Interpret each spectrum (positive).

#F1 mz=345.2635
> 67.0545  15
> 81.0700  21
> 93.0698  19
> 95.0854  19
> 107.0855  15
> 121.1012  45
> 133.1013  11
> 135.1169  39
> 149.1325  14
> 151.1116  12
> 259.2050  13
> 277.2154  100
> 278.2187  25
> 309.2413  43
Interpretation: Neutral losses: 2 H2O to 309.2413. A weak lead: FA 18:1;O3 methyl ester, C19H36O5, [M+H]+. It comes off at 5.0 min.

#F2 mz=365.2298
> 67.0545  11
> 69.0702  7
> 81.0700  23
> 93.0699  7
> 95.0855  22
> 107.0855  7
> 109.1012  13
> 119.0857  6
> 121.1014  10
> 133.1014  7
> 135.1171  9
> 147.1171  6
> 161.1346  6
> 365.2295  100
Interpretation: Fragments with one fitting formula: 109.1012 C8H13+, 95.0855 C7H11+, 81.0700 C6H9+. No formula scored well. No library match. It comes off at 5.2 min.

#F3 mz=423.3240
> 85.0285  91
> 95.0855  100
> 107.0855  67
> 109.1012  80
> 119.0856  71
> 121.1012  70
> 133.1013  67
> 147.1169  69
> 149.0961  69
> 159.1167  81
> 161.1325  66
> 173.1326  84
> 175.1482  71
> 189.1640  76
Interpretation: Fragments with one fitting formula: 173.1326 C13H17+, 95.0855 C7H11+, 85.0285 C4H5O2+. Candidate ion formulas, none certain: C24H43N2O4+ 0.10. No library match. It comes off at 5.2 min.

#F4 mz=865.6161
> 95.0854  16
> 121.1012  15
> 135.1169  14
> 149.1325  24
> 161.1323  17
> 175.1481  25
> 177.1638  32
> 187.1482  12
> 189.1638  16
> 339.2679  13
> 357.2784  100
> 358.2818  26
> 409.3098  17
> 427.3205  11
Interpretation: Fragments with one fitting formula: 161.1323 C12H17+, 149.1325 C11H17+, 95.0854 C7H11+. No formula scored well. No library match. It comes off at 5.0 min.

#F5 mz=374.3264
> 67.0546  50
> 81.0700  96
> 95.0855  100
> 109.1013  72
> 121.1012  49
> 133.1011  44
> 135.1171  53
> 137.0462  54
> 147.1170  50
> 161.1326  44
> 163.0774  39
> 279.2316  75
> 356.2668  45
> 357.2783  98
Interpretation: Likely formula C21H40O4 ([M+NH4]+, ion C21H44NO4+). It comes off at 5.2 min.

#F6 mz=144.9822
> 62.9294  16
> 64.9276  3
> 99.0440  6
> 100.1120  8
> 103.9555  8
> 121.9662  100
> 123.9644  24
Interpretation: Reads as inorganic or metal-containing ion. It comes off at 5.1 min.

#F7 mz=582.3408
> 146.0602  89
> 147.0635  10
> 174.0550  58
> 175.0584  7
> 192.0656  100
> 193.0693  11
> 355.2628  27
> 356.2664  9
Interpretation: Likely formula C34H47NO7 ([M+H]+, ion C34H48NO7+). This scan alone may not settle the call. It comes off at 5.1 min.
Chance of each structure for C34H47NO7 [M+H]+: CC(CCC(=O)O)C1CCC2C3C(O)CC4CC(OC(=O)CC5C(=O)Nc6ccccc65)CCC4(C)C3CC(O)C12C (in silico) 0.13 | none of these 0.87

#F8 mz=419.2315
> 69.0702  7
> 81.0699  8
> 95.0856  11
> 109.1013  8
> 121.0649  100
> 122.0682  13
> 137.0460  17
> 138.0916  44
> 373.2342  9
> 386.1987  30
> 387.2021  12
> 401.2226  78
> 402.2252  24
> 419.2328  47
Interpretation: Neutral losses: H2O to 401.2226. Fragments with one fitting formula: 109.1013 C8H13+, 95.0856 C7H11+, 81.0699 C6H9+. No formula scored well. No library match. It comes off at 5.2 min.

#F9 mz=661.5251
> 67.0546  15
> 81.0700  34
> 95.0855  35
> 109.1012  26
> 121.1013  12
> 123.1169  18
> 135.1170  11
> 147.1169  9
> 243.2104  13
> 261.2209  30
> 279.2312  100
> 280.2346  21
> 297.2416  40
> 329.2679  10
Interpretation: Fragments with one fitting formula: 109.1012 C8H13+, 95.0855 C7H11+, 81.0700 C6H9+. Candidate ion formulas, none certain: C37H73O9+ 0.54. The first would be C37H72O9 as [M+H]+. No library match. It comes off at 5.2 min.

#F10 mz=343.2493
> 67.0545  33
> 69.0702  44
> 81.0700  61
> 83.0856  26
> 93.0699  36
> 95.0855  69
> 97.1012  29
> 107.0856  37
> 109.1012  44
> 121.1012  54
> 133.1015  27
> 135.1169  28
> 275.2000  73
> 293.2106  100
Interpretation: Likely formula C19H34O5 ([M+H]+, ion C19H35O5+). It comes off at 5.2 min.
Chance of each structure for C19H34O5 [M+H]+: 13-Hydroxy-9-methoxy-10-oxo-11-octadecenoic acid, CCCCCC(O)C=CC(=O)C(CCCCCCCC(=O)O)OC 0.09 | none of these 0.91

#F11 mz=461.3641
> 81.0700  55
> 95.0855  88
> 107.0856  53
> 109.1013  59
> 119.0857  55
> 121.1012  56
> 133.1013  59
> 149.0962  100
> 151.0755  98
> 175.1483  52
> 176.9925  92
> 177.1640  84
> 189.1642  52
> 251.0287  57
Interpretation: Fragments with one fitting formula: 133.1013 C10H13+, 109.1013 C8H13+, 95.0855 C7H11+. No formula scored well. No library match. It comes off at 5.2 min.

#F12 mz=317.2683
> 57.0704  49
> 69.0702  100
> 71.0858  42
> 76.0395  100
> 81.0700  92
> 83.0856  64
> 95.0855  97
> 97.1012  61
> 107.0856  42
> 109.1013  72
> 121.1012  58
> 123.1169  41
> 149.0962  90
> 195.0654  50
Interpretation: [M+H]+ of C18H36O4; probably 9,10-Dihydroxystearic acid, CCCCCCCCC(O)C(O)CCCCCCCC(=O)O or a near isomer. It comes off at 5.1 min.

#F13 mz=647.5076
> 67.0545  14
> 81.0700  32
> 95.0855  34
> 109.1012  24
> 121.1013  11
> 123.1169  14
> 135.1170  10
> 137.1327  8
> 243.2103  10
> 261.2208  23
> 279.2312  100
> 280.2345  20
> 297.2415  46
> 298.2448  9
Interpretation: Fragments with one fitting formula: 109.1012 C8H13+, 95.0855 C7H11+, 81.0700 C6H9+. Candidate ion formulas, none certain: C36H71O9+ 0.54. The first would be C36H70O9 as [M+H]+. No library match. It comes off at 5.0 min.

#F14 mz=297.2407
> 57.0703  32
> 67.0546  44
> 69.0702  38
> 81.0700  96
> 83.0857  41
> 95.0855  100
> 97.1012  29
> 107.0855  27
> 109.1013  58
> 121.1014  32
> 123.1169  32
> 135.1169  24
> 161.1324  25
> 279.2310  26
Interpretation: Neutral losses: H2O to 279.2310. A weak lead: FA 18:1;O2, C18H34O4, [M+H-H2O]+. It comes off at 5.2 min.

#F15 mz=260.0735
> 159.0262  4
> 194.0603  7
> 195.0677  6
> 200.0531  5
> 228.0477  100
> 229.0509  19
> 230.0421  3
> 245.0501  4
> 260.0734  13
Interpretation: Neutral losses: CH4O to 228.0477. Likely formula C14H13NO2S ([M+H]+, ion C14H14NO2S+). It comes off at 5.0 min.
Chance of each structure for C14H13NO2S [M+H]+: COC(=O)C1=CSC(C)c2c1[nH]c1ccccc21 0.12 | none of these 0.88

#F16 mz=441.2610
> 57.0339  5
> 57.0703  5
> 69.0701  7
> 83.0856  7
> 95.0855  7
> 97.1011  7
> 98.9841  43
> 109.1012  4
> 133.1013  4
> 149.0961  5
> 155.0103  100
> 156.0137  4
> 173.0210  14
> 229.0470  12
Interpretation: A weak lead: LPG O-14:1, C20H41O8P, [M+H]+. It comes off at 5.2 min.

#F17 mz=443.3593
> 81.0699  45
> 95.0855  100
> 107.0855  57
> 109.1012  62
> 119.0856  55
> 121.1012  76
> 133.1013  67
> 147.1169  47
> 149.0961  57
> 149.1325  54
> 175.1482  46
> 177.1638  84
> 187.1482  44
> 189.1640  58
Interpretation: Ion formula C25H48NO5+; adduct and structure open. What was isolated is the M+1 isotope of that ion. It comes off at 5.0 min.

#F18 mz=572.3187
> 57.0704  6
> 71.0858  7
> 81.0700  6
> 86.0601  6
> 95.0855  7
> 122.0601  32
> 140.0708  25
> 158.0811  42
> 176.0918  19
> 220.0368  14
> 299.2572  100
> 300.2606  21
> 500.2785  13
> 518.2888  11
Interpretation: Neutral losses: 3 H2O to 518.2888. Fragments with one fitting formula: 95.0855 C7H11+, 71.0858 C5H11+, 57.0704 C4H9+. No formula scored well. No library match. It comes off at 5.0 min.

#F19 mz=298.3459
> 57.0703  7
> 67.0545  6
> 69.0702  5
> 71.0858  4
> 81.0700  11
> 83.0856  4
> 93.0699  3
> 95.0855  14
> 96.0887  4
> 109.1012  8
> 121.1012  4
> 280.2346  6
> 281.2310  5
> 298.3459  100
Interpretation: Ion formula C20H44N+; adduct and structure open. This scan alone may not settle the call. It comes off at 5.2 min.

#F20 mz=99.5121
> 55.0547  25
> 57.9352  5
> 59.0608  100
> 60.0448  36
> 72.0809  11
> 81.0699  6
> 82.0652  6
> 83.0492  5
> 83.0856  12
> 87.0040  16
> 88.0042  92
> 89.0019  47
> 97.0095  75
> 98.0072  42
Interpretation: No formula scored well. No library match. It comes off at 5.3 min.

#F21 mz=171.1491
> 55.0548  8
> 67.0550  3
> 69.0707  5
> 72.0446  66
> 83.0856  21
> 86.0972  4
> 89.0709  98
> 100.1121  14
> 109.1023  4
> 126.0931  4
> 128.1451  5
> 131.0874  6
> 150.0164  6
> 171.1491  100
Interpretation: [M+H]+ of C9H18N2O; best candidate, uncertain: 3-Cyclohexyl-1,1-dimethylurea, CN(C)C(=O)NC1CCCCC1. It comes off at 5.2 min.
Chance of each structure for C9H18N2O [M+H]+: 3-Cyclohexyl-1,1-dimethylurea, CN(C)C(=O)NC1CCCCC1 0.64 | none of these 0.36

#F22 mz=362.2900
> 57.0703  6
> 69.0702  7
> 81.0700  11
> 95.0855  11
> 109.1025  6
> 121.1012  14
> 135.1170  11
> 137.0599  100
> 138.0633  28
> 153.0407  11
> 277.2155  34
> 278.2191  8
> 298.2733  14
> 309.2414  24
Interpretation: Neutral losses: CH2O2 + H2O to 298.2733. A weak lead: FA 18:1;O3 methyl ester, C19H36O5, [M+NH4]+. It comes off at 5.1 min.

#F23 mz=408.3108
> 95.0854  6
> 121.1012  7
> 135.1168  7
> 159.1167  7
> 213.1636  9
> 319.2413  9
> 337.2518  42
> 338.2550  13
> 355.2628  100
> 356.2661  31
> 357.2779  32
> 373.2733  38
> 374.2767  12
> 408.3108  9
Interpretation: Neutral losses: H2O + NH3 to 373.2733. [M+NH4]+ of C24H38O4; a weak lead is 7alpha-hydroxy-3-oxo-5beta-cholan-24-oate, CC(CCC(=O)O)C1CCC2C3C(O)CC4CC(=O)CCC4(C)C3CCC12C or something close to it. It comes off at 5.1 min.
Chance of each structure for C24H38O4 [M+NH4]+: 7alpha-hydroxy-3-oxo-5beta-cholan-24-oate, CC(CCC(=O)O)C1CCC2C3C(O)CC4CC(=O)CCC4(C)C3CCC12C 0.42 | 12alpha-hydroxy-3-oxo-5beta-cholan-24-oate, CC(CCC(=O)O)C1CCC2C3CCC4CC(=O)CCC4(C)C3CC(O)C12C 0.24 | 3beta-Hydroxy-11-oxo-5beta-cholan-24-oic Acid, CC(CCC(=O)O)C1CCC2C3CCC4CC(O)CCC4(C)C3C(=O)CC12C 0.06 | CC(CCC(=O)O)C1CCC2C3CC(=O)C4CC(O)CCC4(C)C3CCC12C 0.05 | none of these 0.23

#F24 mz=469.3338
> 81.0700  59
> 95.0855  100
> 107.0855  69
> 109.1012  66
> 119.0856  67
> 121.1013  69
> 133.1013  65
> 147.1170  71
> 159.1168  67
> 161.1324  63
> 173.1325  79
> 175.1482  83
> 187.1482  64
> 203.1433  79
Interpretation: Fragments with one fitting formula: 173.1325 C13H17+, 147.1170 C11H15+, 95.0855 C7H11+. No formula scored well. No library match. It comes off at 5.1 min.

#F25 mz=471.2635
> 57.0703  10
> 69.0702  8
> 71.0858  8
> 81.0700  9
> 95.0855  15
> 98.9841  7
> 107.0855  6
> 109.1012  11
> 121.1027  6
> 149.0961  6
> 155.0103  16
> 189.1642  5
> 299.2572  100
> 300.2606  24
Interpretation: Fragments with one fitting formula: 109.1012 C8H13+, 95.0855 C7H11+, 57.0703 C4H9+. No formula scored well. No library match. It comes off at 5.3 min.

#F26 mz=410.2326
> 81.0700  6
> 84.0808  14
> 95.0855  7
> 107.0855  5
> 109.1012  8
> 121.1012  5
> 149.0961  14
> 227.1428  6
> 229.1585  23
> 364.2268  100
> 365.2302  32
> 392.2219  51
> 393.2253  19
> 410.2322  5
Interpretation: Neutral losses: H2O to 392.2219, CH2O2 to 364.2268. Ion formula probably C25H32NO4+. It comes off at 5.2 min.

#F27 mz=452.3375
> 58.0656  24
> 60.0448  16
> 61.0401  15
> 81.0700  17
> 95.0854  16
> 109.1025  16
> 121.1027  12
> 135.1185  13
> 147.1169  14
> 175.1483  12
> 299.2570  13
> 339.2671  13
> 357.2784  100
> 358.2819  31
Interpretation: Ion formula probably C26H46NO5+. It comes off at 5.0 min.

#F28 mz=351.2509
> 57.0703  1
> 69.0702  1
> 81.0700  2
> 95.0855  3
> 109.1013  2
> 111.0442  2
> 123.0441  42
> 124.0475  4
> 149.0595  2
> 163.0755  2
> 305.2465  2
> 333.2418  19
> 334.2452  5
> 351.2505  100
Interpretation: Neutral losses: H2O to 333.2418. Fragments with one fitting formula: 95.0855 C7H11+, 81.0700 C6H9+. Candidate ion formulas, none certain: C21H35O4+ 0.73; C19H36NaO4+ 0.12. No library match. It comes off at 5.2 min.

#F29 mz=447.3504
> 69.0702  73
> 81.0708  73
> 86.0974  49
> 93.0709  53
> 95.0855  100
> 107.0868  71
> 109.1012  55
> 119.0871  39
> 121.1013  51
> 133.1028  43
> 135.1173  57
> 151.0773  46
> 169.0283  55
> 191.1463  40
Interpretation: Fragments with one fitting formula: 95.0855 C7H11+, 81.0708 C6H9+, 69.0702 C5H9+. No formula scored well. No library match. It comes off at 5.2 min.

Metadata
Organism or sample type: Mus musculus
Mass spectrometer: Q-Exactive
Study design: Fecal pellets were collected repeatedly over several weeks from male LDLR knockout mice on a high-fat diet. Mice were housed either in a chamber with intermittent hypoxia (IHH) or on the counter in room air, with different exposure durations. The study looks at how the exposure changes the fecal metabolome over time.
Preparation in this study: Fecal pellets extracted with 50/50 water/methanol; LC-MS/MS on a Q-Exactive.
Genotype: LDLR knockout
Setting: In chamber
Latitude and longitude as deposited: 32.84 N, 117.26 W
Extract: 50/50 water/methanol
Treatment: intermittent hypoxia (IHH)
Dose: 4 weeks
Time: collection 1
Material: feces
Medium: high-fat diet
Cage: 9
Project: Mouse Fecal Metabolites
